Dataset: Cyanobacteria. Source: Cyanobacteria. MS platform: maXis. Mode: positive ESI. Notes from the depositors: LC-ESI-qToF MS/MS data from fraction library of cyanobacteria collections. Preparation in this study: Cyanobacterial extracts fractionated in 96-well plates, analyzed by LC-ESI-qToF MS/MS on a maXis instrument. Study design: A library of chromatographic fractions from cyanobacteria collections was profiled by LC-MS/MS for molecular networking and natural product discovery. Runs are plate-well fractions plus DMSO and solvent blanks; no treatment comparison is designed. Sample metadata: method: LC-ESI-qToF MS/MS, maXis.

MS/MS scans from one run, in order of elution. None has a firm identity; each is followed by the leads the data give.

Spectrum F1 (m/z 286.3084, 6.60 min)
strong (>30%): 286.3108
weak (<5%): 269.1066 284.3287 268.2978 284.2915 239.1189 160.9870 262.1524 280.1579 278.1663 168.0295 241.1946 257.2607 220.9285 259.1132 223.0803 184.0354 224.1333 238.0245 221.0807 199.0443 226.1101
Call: Neutral losses: H2O to 268.2978. Ion formula probably C18H40NO+. This scan alone may not settle the call.

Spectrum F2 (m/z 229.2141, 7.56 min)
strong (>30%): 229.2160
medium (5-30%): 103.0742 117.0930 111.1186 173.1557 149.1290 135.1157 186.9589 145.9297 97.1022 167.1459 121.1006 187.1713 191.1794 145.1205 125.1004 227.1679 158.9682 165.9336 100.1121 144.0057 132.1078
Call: Ion formula probably C14H29O2+.

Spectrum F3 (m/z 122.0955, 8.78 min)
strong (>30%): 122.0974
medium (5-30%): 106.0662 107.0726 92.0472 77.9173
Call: C8H12N+; most likely C8H11N as [M+H]+. No structure assigned.

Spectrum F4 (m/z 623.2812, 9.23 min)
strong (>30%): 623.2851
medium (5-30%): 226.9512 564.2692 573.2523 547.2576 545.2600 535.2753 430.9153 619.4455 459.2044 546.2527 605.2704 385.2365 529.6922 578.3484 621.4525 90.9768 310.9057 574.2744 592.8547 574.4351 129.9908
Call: Neutral losses: H2O to 605.2704. Ion formula probably C36H39N4O6+. This scan alone may not settle the call.

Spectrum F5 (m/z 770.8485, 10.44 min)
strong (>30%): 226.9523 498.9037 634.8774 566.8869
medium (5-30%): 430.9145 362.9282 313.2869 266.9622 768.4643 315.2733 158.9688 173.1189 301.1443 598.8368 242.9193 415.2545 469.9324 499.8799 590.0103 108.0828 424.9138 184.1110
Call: Reads as salt cluster ion (C11H7O18F6Na10+). This scan alone may not settle the call.

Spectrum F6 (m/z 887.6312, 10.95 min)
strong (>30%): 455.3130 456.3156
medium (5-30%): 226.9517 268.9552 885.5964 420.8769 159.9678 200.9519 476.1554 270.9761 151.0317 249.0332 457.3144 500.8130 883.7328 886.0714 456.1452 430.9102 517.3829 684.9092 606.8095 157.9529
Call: Ion formula probably C54H88NaO8+. This scan alone may not settle the call.

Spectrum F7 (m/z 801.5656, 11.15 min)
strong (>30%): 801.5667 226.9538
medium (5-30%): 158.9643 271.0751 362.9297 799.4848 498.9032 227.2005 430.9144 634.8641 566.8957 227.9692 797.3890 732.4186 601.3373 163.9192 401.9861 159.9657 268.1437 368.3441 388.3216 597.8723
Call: Ion formula probably C42H82NaO12+. Another ion of the same compound would help confirm this. Some main peaks are unassigned, so the spectrum may be mixed.

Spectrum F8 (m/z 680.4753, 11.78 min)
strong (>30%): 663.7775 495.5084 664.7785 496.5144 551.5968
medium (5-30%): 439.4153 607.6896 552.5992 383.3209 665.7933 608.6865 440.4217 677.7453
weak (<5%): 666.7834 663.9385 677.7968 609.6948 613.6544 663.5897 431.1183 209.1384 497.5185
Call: Ion formula probably C42H67NO4P+. This scan alone may not settle the call. Some main peaks are unassigned, so the spectrum may be mixed.

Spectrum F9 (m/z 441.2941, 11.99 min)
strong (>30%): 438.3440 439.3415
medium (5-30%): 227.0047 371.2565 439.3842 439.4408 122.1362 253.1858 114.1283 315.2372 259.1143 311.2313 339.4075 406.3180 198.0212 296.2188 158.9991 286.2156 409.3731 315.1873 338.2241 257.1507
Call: Ion formula probably C26H42NaO4+. This scan alone may not settle the call.

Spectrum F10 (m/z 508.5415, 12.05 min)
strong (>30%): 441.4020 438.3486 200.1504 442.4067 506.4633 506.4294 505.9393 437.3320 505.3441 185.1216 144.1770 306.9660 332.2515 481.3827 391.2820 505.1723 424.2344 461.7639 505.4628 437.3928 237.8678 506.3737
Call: Ion formula probably C34H70NO+. This scan alone may not settle the call.

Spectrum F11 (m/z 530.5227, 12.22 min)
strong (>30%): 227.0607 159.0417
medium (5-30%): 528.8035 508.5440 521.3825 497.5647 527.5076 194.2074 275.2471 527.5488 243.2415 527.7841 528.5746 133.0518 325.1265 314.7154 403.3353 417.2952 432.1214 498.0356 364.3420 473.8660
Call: Ion formula probably C34H69NNaO+. Another ion of the same compound would help confirm this.
